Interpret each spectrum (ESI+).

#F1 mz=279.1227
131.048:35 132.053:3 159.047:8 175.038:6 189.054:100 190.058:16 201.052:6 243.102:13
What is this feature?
[M+H]+ of C15H18O5; probably Meranzin, COc1ccc2ccc(=O)oc2c1CC(O)C(C)(C)O or a near isomer. Estimated probability 0.80. Elutes at 9.5 min.
Possible structures for C15H18O5 [M+H]+ (probability): Meranzin, COc1ccc2ccc(=O)oc2c1CC(O)C(C)(C)O (0.43); not listed (0.57)
Annotated peaks: 131.048 = C9H7O+; 189.054 = C11H9O3+ loss of C4H10O2; 243.102 = C15H15O3+ loss of 2 H2O

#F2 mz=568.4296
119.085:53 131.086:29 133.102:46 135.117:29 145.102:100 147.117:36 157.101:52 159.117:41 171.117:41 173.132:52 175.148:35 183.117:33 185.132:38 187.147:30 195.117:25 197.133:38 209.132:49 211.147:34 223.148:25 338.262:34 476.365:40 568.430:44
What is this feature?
By mass alone: 173.132 C13H17+, 159.117 C12H15+, 157.101 C12H13+, 147.117 C11H15+, 135.117 C10H15+. Formula: undetermined. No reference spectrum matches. Elutes at 9.7 min.

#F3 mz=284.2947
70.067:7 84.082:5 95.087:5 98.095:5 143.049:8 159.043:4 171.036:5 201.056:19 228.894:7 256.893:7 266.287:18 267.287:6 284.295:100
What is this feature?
Ion formula probably C18H38NO+. Elutes at 9.9 min.

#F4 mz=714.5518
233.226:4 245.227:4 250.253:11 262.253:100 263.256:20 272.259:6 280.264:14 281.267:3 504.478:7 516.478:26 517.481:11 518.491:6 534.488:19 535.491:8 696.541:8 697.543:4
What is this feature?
A weak lead: HexCer 34:2;O3, C40H75NO9, [M+H]+. Estimated probability 0.53. Elutes at 9.9 min.
Annotated peaks: 233.226 = C17H29+; 245.227 = C18H29+; 250.253 = C17H32N+; 262.253 = C18H32N+; 272.259 = C16H34NO2+; 280.264 = C18H34NO+; 504.478 = C33H62NO2+; 516.478 = C34H62NO2+; 518.491 = C34H64NO2+; 534.488 = C34H64NO3+; 696.541 = C40H74NO8+ loss of H2O

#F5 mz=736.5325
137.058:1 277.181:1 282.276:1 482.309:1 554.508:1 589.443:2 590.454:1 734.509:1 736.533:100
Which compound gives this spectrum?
Ion formula probably C40H75NNaO9+. Estimated probability 0.69. Elutes at 10.0 min.
Annotated peaks: 137.058 = C6H10NaO2+; 277.181 = C17H25O3+; 482.309 = C24H45NNaO7+; 589.443 = C34H62NaO6+; 736.533 = C40H75NNaO9+ (precursor)

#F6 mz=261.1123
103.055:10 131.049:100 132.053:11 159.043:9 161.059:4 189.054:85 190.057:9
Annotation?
Tentatively Isomeranzin, COc1ccc2ccc(=O)oc2c1CC(=O)C(C)C or a related isomer (C15H16O4, [M+H]+). Likely class: Coumarins and derivatives. Estimated probability 0.56. Elutes at 10.4 min.
Possible structures (probability): Meranzin, COc1ccc2ccc(=O)oc2c1CC(O)C(C)(C)O as [M+H-H2O]+ (0.13); Isomeranzin, COc1ccc2ccc(=O)oc2c1CC(=O)C(C)C as [M+H]+ (0.09); Meranzin, COc1ccc2ccc(=O)oc2c1CC1OC1(C)C as [M+H]+ (0.08); not listed (0.70)
Annotated peaks: 131.049 = C9H7O+; 159.043 = C10H7O2+; 189.054 = C11H9O3+ loss of C4H8O

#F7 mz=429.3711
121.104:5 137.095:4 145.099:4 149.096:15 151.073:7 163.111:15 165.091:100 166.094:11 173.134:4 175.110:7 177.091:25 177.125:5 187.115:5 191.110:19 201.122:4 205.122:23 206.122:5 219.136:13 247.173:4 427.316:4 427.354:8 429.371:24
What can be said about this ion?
Ion formula probably C29H49O2+. This scan alone may not settle the call. Estimated probability 0.58. Elutes at 10.6 min.
Annotated peaks: 149.096 = C10H13O+; 163.111 = C11H15O+; 165.091 = C10H13O2+; 177.091 = C11H13O2+; 205.122 = C13H17O2+; 429.371 = C29H49O2+ (precursor)

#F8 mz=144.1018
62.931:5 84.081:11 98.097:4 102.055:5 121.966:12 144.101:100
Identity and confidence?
Ion formula C7H14NO2+; adduct and structure open. Estimated probability 1.00. Elutes at 10.8 min.
Annotated peaks: 84.081 = C5H10N+ loss of C2H4O2; 98.097 = C6H12N+ loss of CH2O2; 102.055 = C4H8NO2+ loss of C3H6; 144.101 = C7H14NO2+ (precursor)

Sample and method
Source given for the study: food metagenome
Instrument: maXis
Sample: setting: solid material, frozen; method: C18 reverse phase UHPLC, ESI positive, Bruker maXis impact HD; food category: food_source_plant; material: Orange_peel; extract: ethanol-water (19:1)
Study: GFOP - Food - Beverage - Data set 1
MassIVE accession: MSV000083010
